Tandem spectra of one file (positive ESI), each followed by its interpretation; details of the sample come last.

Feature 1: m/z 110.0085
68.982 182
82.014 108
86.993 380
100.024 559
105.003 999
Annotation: Likely magnesium adduct ion: MgC3H4NO2+. RT 0.2 min.

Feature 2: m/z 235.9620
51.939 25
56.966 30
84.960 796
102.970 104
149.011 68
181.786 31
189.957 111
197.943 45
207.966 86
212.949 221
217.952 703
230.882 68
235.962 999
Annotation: Reads as inorganic or metal-containing ion. RT 0.2 min.

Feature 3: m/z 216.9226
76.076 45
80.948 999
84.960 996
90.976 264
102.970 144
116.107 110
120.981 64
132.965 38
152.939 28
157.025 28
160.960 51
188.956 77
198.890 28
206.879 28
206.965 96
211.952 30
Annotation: Reads as inorganic or metal-containing ion. RT 0.3 min.

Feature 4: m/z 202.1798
58.946 11
62.060 162 C2H8NO+
62.937 11
74.931 38
84.960 25
85.065 28 C5H9O+
100.024 28
102.091 459 C5H12NO+
123.117 22 C9H15+
146.117 16
197.992 22
202.180 999 C11H24NO2+ (precursor)
Annotation: [M+H]+ of C11H23NO2, probably 4-Hydroxy-1-(2-hydroxyethyl)-2,2,6,6-tetramethylpiperidine, CC1(C)CC(O)CC(C)(C)N1CCO. Class: Piperidines. RT 0.3 min.
Ranked candidates for C11H23NO2 [M+H]+: 4-Hydroxy-1-(2-hydroxyethyl)-2,2,6,6-tetramethylpiperidine, CC1(C)CC(O)CC(C)(C)N1CCO, p=78% | 1-(2-hydroxyethyl)-2,2,5,6-tetramethylpiperidin-4-ol, CC1C(O)CC(C)(C)N(CCO)C1C, p=4% | 1-(2-hydroxyethyl)-2,2,5,5-tetramethylpiperidin-4-ol, CC1(C)CN(CCO)C(C)(C)CC1O, p=4% | none of these, p=14%

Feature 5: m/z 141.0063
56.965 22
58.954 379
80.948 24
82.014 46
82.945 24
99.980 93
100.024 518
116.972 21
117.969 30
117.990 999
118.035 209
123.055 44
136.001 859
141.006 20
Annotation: Likely magnesium adduct ion: MgC4H6N2Cl+. RT 0.3 min.

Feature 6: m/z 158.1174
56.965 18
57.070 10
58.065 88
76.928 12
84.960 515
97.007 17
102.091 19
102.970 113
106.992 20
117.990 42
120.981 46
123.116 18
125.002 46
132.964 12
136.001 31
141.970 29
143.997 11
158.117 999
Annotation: Composition C8H16NO2+; not identified further. A better scan would help confirm this. RT 0.3 min.

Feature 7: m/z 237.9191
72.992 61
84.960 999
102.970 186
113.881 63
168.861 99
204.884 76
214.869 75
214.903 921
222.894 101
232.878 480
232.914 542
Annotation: Reads as inorganic or metal-containing ion. RT 0.3 min.

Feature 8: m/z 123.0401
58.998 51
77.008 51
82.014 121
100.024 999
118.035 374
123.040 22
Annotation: Likely magnesium adduct ion: MgC4H7N2O+. RT 0.2 min.

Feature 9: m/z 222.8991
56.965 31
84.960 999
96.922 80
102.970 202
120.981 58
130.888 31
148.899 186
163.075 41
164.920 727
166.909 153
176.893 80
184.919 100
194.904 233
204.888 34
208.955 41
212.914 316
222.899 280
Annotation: Reads as inorganic or metal-containing ion. RT 0.3 min.

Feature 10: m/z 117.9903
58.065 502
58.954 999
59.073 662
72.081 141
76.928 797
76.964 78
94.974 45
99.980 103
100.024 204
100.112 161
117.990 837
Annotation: Likely magnesium adduct ion: MgC2H5NOCl+. RT 0.3 min.

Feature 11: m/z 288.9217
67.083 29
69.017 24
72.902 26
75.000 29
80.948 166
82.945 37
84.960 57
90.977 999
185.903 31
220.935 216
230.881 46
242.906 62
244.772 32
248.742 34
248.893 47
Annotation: Reads as inorganic or metal-containing ion. RT 0.3 min.

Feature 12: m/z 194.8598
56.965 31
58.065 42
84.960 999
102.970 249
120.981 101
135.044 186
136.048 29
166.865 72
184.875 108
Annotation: Reads as inorganic or metal-containing ion. RT 0.3 min.

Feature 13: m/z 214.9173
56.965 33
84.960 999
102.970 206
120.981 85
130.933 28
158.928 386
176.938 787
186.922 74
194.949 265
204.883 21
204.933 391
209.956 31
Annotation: Reads as inorganic or metal-containing ion. RT 0.3 min.

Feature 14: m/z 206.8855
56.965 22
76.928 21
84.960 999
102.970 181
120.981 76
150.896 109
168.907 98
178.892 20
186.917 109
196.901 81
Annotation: Reads as inorganic or metal-containing ion. RT 0.3 min.

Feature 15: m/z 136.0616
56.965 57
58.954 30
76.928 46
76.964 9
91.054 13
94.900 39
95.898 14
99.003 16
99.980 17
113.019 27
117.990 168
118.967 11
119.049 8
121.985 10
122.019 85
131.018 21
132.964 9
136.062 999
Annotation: Composition C5H6N5+; not identified further. RT 0.3 min.

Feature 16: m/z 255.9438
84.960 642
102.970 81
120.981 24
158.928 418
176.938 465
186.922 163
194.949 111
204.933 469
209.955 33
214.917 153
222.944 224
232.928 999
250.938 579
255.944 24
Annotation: Reads as inorganic or metal-containing ion. RT 0.2 min.

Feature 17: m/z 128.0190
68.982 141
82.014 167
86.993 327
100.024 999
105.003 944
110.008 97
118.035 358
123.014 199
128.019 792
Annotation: Likely magnesium adduct ion: MgC3H6NO3+. RT 0.3 min.

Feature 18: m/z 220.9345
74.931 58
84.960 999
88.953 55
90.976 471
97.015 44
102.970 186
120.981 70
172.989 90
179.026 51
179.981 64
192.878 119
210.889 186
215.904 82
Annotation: Reads as inorganic or metal-containing ion. RT 0.3 min.

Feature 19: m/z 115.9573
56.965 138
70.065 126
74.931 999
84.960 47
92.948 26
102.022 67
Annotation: Reads as inorganic or metal-containing ion. RT 0.3 min.

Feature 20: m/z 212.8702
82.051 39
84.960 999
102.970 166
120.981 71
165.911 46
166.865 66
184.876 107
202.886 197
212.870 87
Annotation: Reads as inorganic or metal-containing ion. RT 0.3 min.

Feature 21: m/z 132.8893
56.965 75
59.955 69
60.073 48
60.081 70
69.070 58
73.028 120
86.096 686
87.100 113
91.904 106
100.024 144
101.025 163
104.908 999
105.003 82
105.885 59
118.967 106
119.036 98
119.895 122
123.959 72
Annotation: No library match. No confident formula. RT 0.4 min.

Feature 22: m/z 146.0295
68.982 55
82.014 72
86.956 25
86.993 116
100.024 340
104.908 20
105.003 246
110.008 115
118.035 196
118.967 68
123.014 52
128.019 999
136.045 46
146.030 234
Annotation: Likely magnesium adduct ion: MgC3H8NO4+. RT 0.2 min.

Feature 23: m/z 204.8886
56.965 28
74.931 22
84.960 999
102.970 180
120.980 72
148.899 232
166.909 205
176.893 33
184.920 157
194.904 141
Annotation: Reads as inorganic or metal-containing ion. RT 0.3 min.

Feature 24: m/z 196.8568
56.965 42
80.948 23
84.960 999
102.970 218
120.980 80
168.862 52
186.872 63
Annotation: Reads as inorganic or metal-containing ion. RT 0.3 min.

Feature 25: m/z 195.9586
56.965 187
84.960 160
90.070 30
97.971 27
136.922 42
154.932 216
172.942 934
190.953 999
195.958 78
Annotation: Reads as inorganic or metal-containing ion. RT 0.3 min.

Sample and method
Source given for the study: environmental samples
Instrument: Q Exactive
Preparation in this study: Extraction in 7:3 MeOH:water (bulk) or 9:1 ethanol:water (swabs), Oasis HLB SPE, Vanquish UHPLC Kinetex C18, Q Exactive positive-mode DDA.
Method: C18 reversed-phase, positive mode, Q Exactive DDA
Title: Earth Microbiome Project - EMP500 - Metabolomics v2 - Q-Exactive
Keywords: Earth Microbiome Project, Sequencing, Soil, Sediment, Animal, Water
